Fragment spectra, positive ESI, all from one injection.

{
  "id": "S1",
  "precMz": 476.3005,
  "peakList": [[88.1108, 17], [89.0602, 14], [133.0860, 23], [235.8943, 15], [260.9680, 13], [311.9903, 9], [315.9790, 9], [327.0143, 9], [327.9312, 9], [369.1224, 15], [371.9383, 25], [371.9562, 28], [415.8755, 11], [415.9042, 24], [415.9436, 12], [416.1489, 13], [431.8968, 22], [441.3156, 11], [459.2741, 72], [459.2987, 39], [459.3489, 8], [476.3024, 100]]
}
Neutral losses: NH3 to 459.2741. Low-mass fragments fit 89.0602 C4H9O2+, 88.1108 C5H14N+. Retention time: 16.5 min.

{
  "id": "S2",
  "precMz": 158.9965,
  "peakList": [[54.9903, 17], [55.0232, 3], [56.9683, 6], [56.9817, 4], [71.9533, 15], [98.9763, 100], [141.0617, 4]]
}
Likely inorganic or metal-containing ion. Retention time: 18.0 min.

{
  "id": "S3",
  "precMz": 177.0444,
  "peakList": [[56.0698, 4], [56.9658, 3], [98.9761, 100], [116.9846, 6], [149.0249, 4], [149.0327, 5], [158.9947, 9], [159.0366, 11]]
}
Likely metal adduct ion. Retention time: 18.0 min.

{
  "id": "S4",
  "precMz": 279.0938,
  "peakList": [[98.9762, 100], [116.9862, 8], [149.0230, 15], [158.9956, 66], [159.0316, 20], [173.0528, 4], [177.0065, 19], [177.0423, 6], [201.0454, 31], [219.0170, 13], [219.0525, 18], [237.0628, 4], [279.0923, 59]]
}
Ion formula C18H16OP+; adduct and structure open. Some main peaks are unassigned, so the spectrum may be mixed. Retention time: 18.3 min.

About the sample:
Organism or sample type: Homo sapiens
Time: visit 1
Material: plasma
Clinical group: metabolic syndrome
Data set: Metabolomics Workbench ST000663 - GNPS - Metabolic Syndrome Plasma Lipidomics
